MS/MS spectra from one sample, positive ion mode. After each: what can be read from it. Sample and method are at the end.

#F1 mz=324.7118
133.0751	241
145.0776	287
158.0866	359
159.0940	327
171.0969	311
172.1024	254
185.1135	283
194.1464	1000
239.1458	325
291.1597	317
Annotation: No confident formula. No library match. Retention 260 s.

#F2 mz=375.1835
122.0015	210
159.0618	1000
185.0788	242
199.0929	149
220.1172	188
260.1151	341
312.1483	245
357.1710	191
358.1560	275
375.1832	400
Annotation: Mass differences fit NH3 to 358.1560, H2O to 357.1710. No confident formula. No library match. Retention 189 s.

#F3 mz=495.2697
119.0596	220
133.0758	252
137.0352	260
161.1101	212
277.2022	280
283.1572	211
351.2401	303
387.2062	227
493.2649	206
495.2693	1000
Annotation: Ion formula probably C28H40NaO6+. A better scan would help confirm this. Much of the strong signal is not assigned to this ion. Retention 254 s.

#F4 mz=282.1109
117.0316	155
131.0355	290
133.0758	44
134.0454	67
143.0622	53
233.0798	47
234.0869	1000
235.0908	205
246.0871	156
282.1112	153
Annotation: Ion formula probably C15H17NNaO3+. Another ion of the same compound would help confirm this. Retention 204 s.

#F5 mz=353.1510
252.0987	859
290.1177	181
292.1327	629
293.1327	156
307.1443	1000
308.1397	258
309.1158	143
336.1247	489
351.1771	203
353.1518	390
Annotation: Ion formula probably C20H21N2O4+. Retention 180 s.
Fragment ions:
  m/z 290.1177 C19H16NO2+ (CH5NO2 lost)
  m/z 292.1327 C19H18NO2+ (CH3NO2 lost)
  m/z 307.1443 C19H19N2O2+ (CH2O2 lost)
  m/z 336.1247 C20H18NO4+ (NH3 lost)
  m/z 353.1518 C20H21N2O4+ (precursor)

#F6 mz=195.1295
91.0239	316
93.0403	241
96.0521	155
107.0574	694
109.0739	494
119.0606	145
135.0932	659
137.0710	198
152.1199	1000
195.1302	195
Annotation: No confident formula. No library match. Retention 204 s.

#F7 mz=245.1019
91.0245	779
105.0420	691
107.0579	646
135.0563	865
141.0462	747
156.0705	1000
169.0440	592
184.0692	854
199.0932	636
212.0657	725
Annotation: No confident formula. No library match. Retention 234 s.

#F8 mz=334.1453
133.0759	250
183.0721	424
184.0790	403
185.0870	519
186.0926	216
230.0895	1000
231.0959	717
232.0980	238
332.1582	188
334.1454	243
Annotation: No confident formula. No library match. Retention 222 s.

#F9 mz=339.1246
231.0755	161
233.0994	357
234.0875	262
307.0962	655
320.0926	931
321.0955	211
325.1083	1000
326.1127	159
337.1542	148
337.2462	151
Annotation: Ion formula probably C20H19O5+. Retention 207 s.

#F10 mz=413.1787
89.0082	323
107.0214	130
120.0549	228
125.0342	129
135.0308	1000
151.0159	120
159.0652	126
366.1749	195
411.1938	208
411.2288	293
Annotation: By mass alone: 125.0342 C5H5N2O2+, 120.0549 C6H6N3+. No confident formula. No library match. Retention 188 s.

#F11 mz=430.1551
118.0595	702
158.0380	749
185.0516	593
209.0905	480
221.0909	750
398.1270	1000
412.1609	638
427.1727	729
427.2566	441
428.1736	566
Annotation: Mass differences fit CH4O to 398.1270. No confident formula. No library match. Retention 220 s.

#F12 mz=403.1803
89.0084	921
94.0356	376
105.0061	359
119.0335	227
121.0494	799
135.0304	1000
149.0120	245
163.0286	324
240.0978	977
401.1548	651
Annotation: No confident formula. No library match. Retention 215 s.

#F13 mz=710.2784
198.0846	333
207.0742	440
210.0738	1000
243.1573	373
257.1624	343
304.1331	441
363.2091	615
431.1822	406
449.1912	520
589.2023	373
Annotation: Tentative formulas, best first: C32H44N3O15+ 0.10. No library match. Retention 219 s.

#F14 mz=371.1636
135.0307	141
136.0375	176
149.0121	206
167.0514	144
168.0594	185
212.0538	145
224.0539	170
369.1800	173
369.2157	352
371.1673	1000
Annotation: No confident formula. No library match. Retention 183 s.

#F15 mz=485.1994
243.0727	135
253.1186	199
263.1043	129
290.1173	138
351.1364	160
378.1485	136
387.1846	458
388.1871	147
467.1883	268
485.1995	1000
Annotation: Mass differences fit H2O to 467.1883. No confident formula. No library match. Retention 183 s.

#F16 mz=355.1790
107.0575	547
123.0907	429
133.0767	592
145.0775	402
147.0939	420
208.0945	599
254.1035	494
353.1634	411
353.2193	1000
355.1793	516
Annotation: No confident formula. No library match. Retention 236 s.

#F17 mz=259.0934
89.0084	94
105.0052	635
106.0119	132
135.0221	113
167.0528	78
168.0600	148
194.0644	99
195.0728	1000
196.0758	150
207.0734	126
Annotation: Ion formula probably C10H15N2O6+. Retention 222 s.

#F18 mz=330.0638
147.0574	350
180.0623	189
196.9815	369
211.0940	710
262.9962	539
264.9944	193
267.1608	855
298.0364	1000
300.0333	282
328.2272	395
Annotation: Mass differences fit CH4O to 298.0364. No confident formula. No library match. Retention 226 s.

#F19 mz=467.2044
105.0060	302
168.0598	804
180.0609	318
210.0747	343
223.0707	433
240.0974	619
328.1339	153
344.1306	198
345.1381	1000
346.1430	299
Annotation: No confident formula. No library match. Retention 238 s.

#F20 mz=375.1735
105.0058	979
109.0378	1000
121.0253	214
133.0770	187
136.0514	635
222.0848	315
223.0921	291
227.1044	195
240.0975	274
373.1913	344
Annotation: No confident formula. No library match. Retention 258 s.

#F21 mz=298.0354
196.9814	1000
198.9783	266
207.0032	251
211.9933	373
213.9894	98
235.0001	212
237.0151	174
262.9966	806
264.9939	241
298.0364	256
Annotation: Ion formula probably C13H10F2NO3S+. Much of the strong signal is not assigned to this ion. Retention 224 s.

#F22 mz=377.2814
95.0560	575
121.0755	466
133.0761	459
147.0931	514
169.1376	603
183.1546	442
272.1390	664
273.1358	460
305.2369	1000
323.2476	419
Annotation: Mass differences fit 3 H2O to 323.2476. By mass alone: 121.0755 C7H9N2+. No confident formula. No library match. Retention 233 s.

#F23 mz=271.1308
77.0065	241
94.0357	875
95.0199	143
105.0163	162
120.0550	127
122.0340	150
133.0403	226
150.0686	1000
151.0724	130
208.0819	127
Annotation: By mass alone: 122.0340 C5H4N3O+, 120.0550 C6H6N3+. No confident formula. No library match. Retention 208 s.

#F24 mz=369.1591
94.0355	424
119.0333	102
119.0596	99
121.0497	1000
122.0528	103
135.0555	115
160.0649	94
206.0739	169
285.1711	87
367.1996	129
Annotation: By mass alone: 119.0596 C7H7N2+. No confident formula. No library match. Retention 206 s.

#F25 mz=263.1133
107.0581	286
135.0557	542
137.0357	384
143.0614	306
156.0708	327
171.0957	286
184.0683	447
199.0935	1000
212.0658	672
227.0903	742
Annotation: No confident formula. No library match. Retention 232 s.

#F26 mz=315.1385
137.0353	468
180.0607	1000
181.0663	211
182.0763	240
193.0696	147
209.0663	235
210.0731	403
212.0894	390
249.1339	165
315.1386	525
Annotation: No confident formula. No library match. Retention 256 s.

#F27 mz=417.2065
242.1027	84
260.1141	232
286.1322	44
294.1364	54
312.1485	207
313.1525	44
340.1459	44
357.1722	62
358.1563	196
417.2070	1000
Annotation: Tentative formulas, best first: C19H33N2O6S+ 0.44. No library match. Retention 197 s.

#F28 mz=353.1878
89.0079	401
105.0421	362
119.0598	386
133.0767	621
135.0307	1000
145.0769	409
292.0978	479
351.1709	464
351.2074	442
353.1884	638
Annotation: By mass alone: 119.0598 C7H7N2+. No confident formula. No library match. Retention 212 s.

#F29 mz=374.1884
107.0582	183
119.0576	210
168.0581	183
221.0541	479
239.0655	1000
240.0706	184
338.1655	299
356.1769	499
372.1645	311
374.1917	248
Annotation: Mass differences fit H2O to 356.1769, 2 H2O to 338.1655. No confident formula. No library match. Retention 227 s.

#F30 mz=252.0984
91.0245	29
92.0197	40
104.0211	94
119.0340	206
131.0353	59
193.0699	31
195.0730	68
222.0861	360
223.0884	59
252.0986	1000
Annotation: Ion formula probably C11H14N3O4+. Retention 228 s.
Fragment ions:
  m/z 119.0340 C4H7O4+
  m/z 222.0861 C10H12N3O3+ (CH2O lost)
  m/z 252.0986 C11H14N3O4+ (precursor)

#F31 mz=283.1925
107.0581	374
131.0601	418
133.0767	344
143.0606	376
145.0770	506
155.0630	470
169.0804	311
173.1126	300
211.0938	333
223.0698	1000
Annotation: By mass alone: 143.0606 C9H7N2+, 131.0601 C8H7N2+. No confident formula. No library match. Retention 240 s.

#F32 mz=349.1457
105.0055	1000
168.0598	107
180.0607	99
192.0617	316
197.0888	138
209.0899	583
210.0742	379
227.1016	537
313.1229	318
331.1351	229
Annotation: Mass differences fit H2O to 331.1351, 2 H2O to 313.1229. No confident formula. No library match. Retention 203 s.

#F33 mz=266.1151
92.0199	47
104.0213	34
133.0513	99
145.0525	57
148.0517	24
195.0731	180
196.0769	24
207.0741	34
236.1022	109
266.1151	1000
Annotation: No confident formula. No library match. Retention 219 s.

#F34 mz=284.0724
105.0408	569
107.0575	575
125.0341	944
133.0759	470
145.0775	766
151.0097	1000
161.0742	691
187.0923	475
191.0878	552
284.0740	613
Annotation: No confident formula. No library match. Retention 185 s.

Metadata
Species: Agaricus albolutescens
Instrument: impact HD
Extract: methanol
Material: mushroom fruiting body tissue
Setting: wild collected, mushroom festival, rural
Study: Mount Pisgah Mushrooms 2019 Samples
